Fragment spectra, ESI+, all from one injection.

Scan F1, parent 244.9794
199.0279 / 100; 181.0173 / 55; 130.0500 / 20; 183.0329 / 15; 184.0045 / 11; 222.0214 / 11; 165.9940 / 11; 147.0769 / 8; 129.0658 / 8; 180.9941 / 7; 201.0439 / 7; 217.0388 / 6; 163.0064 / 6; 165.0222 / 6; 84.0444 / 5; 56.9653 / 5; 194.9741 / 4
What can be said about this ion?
Likely metal adduct ion. (p = 0.66). It comes off at 1.9 min.

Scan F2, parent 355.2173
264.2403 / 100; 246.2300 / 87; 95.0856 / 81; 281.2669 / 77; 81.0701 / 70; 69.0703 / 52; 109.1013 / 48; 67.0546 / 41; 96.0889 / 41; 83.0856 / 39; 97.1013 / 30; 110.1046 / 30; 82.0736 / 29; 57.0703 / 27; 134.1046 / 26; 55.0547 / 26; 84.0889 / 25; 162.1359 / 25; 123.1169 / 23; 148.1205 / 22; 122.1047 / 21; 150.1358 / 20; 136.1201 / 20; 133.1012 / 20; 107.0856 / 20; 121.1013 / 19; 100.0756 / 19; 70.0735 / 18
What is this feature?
By mass alone: 133.1012 C10H13+, 123.1169 C9H15+, 121.1013 C9H13+, 109.1013 C8H13+, 107.0856 C8H11+, 100.0756 C5H10NO+, 97.1013 C7H13+, 95.0856 C7H11+, 83.0856 C6H11+, 81.0701 C6H9+, 69.0703 C5H9+, 67.0546 C5H7+, 57.0703 C4H9+, 55.0547 C4H7+. It comes off at 6.3 min.

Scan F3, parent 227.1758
100.1122 / 100 C6H14N+; 227.1758 / 38 precursor; 209.1641 / 25 C12H21N2O+ (loss of H2O); 75.9256 / 5
Which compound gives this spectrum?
Ion C12H23N2O2+, likely [M+H]+ of C12H22N2O2; structure open. (p = 0.89). It comes off at 1.1 min.

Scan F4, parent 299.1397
299.1395 / 100 precursor; 271.1443 / 28 C16H19N2O2+ (loss of CO); 284.1168 / 12 C16H16N2O3+•; 220.8029 / 8; 202.9377 / 6
Which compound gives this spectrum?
Ion C17H19N2O3+, likely [M+H]+ of C17H18N2O3; structure open. (p = 0.72). It comes off at 2.9 min.

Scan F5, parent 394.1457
160.0607 / 100 C6H10NO4+ from *CCN(CC(=O)O)CC(=O)O; 132.0656 / 43 C5H10NO3+; 261.1088 / 27 C10H17N2O6+ from *CCN(CCN(CC(=O)O)CC(=O)O)CC(=O)O; 123.0025 / 7; 394.1477 / 6 precursor; 95.8596 / 6; 108.8862 / 5
Best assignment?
[M+H]+ of C14H23N3O10, probably Pentetic acid, O=C(O)CN(CCN(CC(=O)O)CC(=O)O)CCN(CC(=O)O)CC(=O)O. Likely class: Carboxylic acids and derivatives. (p = 0.75). It comes off at 0.5 min.
Ranked candidates for C14H23N3O10 [M+H]+: Pentetic acid, O=C(O)CN(CCN(CC(=O)O)CC(=O)O)CCN(CC(=O)O)CC(=O)O, p=0.75 | CC(N(CC(=O)O)CC(=O)O)N(CC(=O)O)C(C)N(CC(=O)O)CC(=O)O, p=0.04 | other, p=0.21

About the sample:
Source: Homo sapiens
Mass spectrometer: Q Exactive
Study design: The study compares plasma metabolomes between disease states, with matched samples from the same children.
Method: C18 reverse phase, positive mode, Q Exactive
Material: blood plasma
Clinical group: convalescent (healthy)
Extract: methanol-water 4:1
Dataset: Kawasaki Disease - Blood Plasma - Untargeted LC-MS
